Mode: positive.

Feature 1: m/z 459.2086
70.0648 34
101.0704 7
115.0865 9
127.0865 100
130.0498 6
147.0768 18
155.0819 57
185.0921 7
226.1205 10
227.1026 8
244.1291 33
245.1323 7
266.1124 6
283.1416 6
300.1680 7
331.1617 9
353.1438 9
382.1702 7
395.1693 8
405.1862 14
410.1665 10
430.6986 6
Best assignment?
Fragments with one fitting formula: 115.0865 C5H11N2O+, 101.0704 C4H9N2O+, 70.0648 C4H8N+. Possible markers: 70.0648 (proline immonium). Retention time: 68 s.

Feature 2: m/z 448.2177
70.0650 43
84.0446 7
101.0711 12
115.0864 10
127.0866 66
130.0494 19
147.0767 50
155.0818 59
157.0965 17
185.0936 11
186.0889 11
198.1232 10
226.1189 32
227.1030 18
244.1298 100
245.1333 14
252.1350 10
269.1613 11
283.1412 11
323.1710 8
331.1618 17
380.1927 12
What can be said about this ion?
Ion formula probably C21H30N5O6+. Another ion of the same compound would help confirm this. Retention time: 69 s.

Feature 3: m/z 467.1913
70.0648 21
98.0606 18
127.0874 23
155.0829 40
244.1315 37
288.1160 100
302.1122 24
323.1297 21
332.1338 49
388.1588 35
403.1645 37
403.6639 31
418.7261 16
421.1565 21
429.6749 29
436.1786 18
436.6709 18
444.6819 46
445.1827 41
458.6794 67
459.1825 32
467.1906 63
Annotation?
Ion formula probably C22H28N4NaO6+. Another ion of the same compound would help confirm this. Retention time: 69 s.

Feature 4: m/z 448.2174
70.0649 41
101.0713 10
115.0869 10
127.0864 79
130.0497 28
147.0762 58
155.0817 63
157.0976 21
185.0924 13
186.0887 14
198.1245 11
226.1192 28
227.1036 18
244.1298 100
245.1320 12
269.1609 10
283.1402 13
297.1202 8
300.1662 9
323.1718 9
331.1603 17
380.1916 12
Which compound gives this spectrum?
Ion formula probably C21H30N5O6+. Another ion of the same compound would help confirm this. Retention time: 71 s.

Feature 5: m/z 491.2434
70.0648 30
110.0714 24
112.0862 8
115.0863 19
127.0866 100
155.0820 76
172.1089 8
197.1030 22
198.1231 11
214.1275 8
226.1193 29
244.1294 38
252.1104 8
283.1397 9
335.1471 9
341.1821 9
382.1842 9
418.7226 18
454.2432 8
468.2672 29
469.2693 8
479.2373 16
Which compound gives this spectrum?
Fragments with one fitting formula: 115.0863 C5H11N2O+, 70.0648 C4H8N+. Possible markers: 70.0648 (proline immonium). Retention time: 71 s.

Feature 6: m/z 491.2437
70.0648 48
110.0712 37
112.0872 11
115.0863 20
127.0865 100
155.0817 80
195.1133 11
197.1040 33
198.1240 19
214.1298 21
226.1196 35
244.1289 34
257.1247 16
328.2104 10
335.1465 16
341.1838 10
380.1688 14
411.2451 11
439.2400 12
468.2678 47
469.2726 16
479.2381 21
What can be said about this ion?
Fragments with one fitting formula: 115.0863 C5H11N2O+, 70.0648 C4H8N+. Possible markers: 70.0648 (proline immonium). Retention time: 72 s.

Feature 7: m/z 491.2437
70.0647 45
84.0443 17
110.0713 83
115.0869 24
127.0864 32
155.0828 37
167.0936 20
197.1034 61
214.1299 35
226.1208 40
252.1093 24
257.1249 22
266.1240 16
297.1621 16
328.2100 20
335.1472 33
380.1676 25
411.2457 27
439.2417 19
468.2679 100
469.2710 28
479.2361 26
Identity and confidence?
Fragments with one fitting formula: 115.0869 C5H11N2O+, 70.0647 C4H8N+. Possible markers: 70.0647 (proline immonium). Retention time: 75 s.

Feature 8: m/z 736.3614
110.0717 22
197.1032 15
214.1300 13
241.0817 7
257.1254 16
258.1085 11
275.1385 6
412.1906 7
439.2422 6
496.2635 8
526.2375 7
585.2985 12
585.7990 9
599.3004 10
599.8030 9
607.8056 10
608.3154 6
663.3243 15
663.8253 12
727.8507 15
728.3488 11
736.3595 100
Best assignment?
Not annotated. Retention time: 76 s.

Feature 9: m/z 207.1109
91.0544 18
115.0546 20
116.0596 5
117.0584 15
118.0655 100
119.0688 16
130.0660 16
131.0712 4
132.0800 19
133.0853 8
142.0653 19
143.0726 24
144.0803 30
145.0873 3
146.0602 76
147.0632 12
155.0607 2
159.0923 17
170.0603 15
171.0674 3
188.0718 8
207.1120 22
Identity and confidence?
Neutral losses: C2H5NO2 to 132.0800. Ion formula C9H16N2NaO2+; adduct and structure open. Another ion of the same compound would help confirm this. Retention time: 77 s.

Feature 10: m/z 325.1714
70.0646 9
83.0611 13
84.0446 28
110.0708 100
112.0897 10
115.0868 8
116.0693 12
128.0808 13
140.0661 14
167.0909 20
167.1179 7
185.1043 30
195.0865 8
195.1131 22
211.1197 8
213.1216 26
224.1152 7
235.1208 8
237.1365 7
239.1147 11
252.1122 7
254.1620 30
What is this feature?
Fragments with one fitting formula: 116.0693 C5H10NO2+, 115.0868 C5H11N2O+, 84.0446 C4H6NO+, 83.0611 C4H7N2+, 70.0646 C4H8N+. Possible markers: 84.0446 (glutamate or glutamine fragment). Retention time: 78 s.

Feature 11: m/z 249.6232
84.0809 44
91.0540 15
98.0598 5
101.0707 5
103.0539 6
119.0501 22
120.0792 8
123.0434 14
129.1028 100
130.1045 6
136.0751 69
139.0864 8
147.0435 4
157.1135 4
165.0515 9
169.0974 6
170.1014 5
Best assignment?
Unknown. Retention time: 82 s.

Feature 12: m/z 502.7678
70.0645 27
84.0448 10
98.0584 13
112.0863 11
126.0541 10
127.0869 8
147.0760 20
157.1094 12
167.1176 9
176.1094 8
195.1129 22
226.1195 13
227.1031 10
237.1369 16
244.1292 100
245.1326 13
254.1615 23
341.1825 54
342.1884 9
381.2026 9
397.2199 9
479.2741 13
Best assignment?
Fragments with one fitting formula: 84.0448 C4H6NO+, 70.0645 C4H8N+. Possible markers: 70.0645 (proline immonium). Retention time: 85 s.

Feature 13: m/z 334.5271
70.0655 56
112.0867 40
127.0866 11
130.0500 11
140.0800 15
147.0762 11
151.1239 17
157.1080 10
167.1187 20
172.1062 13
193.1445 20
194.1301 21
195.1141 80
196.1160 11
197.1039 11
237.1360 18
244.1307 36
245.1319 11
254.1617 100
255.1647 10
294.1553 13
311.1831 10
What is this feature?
Fragments with one fitting formula: 70.0655 C4H8N+. Possible markers: 70.0655 (proline immonium). Retention time: 86 s.

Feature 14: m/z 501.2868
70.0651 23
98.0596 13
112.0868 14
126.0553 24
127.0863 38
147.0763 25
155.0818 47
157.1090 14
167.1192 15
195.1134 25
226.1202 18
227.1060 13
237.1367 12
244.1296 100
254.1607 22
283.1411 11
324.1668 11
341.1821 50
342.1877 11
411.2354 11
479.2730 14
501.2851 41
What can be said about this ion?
Fragments with one fitting formula: 167.1192 C9H15N2O+, 70.0651 C4H8N+. Possible markers: 70.0651 (proline immonium). Retention time: 87 s.

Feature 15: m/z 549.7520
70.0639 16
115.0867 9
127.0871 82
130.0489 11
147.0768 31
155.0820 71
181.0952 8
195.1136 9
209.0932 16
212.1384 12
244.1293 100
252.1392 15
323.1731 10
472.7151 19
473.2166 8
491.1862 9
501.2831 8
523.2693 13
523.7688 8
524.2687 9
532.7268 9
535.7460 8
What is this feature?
Fragments with one fitting formula: 115.0867 C5H11N2O+, 70.0639 C4H8N+. Possible markers: 70.0639 (proline immonium). Retention time: 88 s.

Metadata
Organism or sample type: Homo sapiens
MS platform: maXis
This injection: treatment: after tooth brushing; extract: methanol; material: saliva; time: time point 2
Title: SEED - Saliva Metabolomics
